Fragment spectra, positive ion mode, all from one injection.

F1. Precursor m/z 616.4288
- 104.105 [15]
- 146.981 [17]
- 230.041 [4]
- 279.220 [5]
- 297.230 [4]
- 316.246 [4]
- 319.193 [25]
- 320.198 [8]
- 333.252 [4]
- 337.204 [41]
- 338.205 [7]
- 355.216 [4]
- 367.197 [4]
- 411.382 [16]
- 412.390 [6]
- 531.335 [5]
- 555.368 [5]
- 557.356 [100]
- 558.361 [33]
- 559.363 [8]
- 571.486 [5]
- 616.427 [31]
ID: Neutral losses: C3H9N to 557.356. Likely formula C31H64NO7P ([M+Na]+, ion C31H64NNaO7P+). Confidence 0.86. It comes off at 11.4 min.

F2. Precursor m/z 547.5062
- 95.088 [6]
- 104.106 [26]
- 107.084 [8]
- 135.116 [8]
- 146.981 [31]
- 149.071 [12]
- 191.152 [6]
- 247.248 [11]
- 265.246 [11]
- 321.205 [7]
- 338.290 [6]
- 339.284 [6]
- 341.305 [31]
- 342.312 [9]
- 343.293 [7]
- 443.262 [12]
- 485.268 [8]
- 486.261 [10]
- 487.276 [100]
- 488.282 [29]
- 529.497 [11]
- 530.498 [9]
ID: Neutral losses: H2O to 529.497. Ion formula C36H67O3+; adduct and structure open. Another ion of the same compound would help confirm this. Some main peaks are unassigned, so the spectrum may be mixed. It comes off at 11.5 min.

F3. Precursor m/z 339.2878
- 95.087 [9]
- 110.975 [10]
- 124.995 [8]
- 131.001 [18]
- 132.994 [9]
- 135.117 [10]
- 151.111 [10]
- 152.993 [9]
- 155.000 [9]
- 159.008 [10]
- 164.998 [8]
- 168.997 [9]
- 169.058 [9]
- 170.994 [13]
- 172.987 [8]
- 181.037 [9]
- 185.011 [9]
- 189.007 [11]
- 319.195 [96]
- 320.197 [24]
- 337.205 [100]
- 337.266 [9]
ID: Low-mass fragments fit 135.117 C10H15+, 95.087 C7H11+. Formula: undetermined. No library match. It comes off at 11.0 min.

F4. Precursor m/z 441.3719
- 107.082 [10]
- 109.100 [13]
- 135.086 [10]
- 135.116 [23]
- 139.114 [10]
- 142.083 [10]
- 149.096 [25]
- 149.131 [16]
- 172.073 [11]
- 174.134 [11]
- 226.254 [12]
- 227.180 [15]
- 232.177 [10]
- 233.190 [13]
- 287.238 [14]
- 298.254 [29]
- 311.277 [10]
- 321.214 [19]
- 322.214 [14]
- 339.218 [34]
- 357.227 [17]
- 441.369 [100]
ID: Tentative composition C30H49O2+. It comes off at 11.7 min.

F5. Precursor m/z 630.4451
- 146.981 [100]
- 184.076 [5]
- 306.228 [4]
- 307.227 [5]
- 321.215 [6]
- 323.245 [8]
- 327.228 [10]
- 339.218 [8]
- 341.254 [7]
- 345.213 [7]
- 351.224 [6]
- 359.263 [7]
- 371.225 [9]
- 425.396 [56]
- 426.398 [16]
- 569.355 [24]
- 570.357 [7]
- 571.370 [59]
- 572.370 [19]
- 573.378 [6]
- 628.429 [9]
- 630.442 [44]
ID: Neutral losses: C3H9N to 571.370. Probably LPC 24:0, C32H66NO7P, as [M+Na]+. A better scan would help confirm this. Confidence 0.71. It comes off at 11.7 min.

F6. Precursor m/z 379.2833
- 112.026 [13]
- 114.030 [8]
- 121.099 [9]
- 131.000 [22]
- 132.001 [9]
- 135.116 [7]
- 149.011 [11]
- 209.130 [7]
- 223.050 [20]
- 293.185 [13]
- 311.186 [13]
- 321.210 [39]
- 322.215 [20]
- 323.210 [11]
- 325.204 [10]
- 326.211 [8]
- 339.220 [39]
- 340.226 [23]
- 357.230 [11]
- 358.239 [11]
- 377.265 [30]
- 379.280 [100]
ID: Ion formula C21H40NaO4+; adduct and structure open. Another ion of the same compound would help confirm this. Some main peaks are unassigned, so the spectrum may be mixed. It comes off at 10.7 min.

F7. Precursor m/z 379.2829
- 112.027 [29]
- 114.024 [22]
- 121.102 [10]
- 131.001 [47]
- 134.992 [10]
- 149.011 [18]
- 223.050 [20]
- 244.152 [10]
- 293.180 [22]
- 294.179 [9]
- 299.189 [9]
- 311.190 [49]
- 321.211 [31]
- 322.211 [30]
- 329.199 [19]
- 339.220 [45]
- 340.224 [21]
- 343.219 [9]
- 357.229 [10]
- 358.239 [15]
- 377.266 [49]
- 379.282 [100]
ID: Ion formula C21H40NaO4+; adduct and structure open. Another ion of the same compound would help confirm this. Some main peaks are unassigned, so the spectrum may be mixed. It comes off at 10.7 min.

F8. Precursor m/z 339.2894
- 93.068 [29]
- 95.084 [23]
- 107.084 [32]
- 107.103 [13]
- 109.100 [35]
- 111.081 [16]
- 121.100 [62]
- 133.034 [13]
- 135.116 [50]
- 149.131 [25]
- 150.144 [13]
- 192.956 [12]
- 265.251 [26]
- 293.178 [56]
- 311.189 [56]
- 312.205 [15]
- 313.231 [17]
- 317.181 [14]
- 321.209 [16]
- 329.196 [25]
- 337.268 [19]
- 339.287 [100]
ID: Tentative composition C21H39O3+. Some main peaks are unassigned, so the spectrum may be mixed. It comes off at 10.7 min.

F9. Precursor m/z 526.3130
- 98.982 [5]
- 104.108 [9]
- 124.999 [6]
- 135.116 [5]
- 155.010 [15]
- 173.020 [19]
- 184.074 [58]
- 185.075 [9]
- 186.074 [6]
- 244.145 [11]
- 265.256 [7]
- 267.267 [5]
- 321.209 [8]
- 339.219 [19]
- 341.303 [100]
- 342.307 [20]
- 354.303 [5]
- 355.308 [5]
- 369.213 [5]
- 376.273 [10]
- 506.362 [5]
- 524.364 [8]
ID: A weak lead: LPS 18:0, C24H48NO9P, [M+H]+. Confidence 0.55. It comes off at 11.2 min.

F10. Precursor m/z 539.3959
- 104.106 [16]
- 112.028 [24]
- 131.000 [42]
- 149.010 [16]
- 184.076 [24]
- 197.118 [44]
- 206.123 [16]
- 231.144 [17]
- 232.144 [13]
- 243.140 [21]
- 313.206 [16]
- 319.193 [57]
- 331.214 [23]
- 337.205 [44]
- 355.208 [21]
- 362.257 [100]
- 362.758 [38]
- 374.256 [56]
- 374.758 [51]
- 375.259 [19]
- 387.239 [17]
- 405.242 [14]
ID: Low-mass fragments fit 104.106 C5H14NO+. Formula: undetermined. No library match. It comes off at 10.5 min.

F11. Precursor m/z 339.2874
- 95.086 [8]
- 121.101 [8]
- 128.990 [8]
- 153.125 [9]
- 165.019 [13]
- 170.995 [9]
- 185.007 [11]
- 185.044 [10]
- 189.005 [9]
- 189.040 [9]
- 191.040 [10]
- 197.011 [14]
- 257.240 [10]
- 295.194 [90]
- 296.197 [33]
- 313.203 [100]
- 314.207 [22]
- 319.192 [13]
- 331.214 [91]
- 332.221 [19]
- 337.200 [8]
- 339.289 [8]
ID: Low-mass fragments fit 121.101 C9H13+, 95.086 C7H11+. Formula: undetermined. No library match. It comes off at 11.4 min.

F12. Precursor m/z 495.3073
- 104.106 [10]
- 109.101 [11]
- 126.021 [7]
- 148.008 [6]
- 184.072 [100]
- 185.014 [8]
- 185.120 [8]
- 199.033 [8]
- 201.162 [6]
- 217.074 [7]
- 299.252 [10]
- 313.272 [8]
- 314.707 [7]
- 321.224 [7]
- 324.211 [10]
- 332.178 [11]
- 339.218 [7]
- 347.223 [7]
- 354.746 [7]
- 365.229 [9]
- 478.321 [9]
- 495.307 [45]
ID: Low-mass fragments fit 109.101 C8H13+, 104.106 C5H14NO+. Formula: undetermined. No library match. It comes off at 11.8 min.

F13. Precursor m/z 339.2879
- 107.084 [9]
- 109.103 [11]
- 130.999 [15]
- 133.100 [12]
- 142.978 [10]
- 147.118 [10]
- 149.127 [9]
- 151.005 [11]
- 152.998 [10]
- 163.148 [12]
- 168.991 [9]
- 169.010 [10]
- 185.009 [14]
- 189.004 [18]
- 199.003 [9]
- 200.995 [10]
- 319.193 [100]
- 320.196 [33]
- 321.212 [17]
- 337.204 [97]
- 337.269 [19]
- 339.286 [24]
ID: Low-mass fragments fit 163.148 C12H19+. Formula: undetermined. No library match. It comes off at 11.0 min.

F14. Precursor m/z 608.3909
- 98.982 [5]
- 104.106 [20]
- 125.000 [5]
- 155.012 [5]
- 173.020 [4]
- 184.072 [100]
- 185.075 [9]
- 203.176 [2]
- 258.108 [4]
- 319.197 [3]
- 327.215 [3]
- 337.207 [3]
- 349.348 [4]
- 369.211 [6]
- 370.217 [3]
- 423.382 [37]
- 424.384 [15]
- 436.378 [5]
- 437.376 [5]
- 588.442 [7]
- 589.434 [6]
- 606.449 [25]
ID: A weak lead: LPS 24:1, C30H58NO9P, [M+H]+. Confidence 0.55. It comes off at 11.1 min.

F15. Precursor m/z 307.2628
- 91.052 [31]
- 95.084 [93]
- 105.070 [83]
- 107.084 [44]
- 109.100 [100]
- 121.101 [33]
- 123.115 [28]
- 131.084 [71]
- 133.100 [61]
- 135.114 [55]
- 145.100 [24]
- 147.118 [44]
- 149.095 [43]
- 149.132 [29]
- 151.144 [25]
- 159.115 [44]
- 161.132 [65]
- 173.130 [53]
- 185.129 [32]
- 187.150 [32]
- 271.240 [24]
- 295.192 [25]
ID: Neutral losses: 2 H2O to 271.240. A weak lead: FA 20:3, C20H34O2, [M+H]+. Confidence 0.54. It comes off at 11.2 min.

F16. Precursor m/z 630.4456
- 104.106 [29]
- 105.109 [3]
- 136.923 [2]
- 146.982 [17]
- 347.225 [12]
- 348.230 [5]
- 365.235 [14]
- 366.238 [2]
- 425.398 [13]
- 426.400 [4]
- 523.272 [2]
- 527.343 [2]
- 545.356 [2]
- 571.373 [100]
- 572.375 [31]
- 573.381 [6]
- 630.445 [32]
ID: Neutral losses: C3H9N to 571.373. Probably LPC 24:0, C32H66NO7P, as [M+Na]+. Confidence 0.77. It comes off at 11.8 min.

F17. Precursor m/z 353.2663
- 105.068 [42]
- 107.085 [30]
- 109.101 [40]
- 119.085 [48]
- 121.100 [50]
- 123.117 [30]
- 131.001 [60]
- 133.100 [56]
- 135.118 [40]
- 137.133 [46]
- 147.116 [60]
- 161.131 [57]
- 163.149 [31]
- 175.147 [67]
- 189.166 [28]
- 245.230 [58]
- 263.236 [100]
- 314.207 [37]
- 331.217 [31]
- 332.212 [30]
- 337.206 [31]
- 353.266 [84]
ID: Low-mass fragments fit 137.133 C10H17+, 119.085 C9H11+, 109.101 C8H13+. Formula candidates: C21H37O4+ 0.39. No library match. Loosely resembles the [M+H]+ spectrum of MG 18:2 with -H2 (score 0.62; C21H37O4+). It comes off at 10.5 min.

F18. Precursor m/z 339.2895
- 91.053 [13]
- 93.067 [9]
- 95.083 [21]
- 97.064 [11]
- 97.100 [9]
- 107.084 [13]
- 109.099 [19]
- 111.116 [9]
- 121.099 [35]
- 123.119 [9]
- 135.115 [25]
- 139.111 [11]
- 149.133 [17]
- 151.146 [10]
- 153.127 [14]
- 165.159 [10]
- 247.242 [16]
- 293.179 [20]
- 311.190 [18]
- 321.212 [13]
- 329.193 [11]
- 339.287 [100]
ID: Ion formula C21H39O3+; adduct and structure open. It comes off at 10.7 min.

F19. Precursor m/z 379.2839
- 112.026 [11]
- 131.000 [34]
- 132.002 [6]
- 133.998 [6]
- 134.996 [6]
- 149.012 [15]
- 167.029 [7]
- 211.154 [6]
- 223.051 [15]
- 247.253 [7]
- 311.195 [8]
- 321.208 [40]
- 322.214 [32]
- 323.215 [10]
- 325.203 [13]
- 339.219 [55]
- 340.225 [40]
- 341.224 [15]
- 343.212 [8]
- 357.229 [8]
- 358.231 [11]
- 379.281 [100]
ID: Tentative composition C21H40NaO4+. Another ion of the same compound would help confirm this. Some main peaks are unassigned, so the spectrum may be mixed. It comes off at 10.8 min.

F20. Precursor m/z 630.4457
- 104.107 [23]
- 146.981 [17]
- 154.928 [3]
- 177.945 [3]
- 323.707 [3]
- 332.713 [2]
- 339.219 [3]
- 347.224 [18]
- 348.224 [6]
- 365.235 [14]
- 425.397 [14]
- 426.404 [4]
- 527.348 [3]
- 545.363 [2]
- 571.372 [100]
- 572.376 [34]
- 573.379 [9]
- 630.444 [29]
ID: Neutral losses: C3H9N to 571.372. Probably LPC 24:0, C32H66NO7P, as [M+Na]+. Confidence 0.76. It comes off at 11.8 min.

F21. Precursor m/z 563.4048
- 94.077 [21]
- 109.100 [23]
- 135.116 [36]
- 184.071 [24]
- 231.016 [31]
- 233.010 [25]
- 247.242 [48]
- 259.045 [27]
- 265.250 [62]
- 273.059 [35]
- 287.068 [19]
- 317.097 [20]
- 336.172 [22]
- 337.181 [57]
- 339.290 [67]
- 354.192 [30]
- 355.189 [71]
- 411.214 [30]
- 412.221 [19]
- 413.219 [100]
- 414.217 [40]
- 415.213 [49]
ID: Formula: undetermined. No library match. It comes off at 10.8 min.

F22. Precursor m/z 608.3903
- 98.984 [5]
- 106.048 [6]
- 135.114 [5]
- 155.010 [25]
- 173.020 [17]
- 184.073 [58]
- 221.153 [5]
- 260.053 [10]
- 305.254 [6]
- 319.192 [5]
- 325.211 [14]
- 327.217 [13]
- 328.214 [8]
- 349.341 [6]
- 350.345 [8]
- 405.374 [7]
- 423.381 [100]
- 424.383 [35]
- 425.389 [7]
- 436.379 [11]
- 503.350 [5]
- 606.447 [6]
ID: A weak lead: LPS 24:1, C30H58NO9P, [M+H]+. Confidence 0.65. It comes off at 11.0 min.

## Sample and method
Sample origin: Mus musculus
Mass spectrometer: maXis
Preparation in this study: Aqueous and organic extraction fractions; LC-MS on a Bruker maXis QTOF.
Extract: aqueous
Project: Mouse dataset
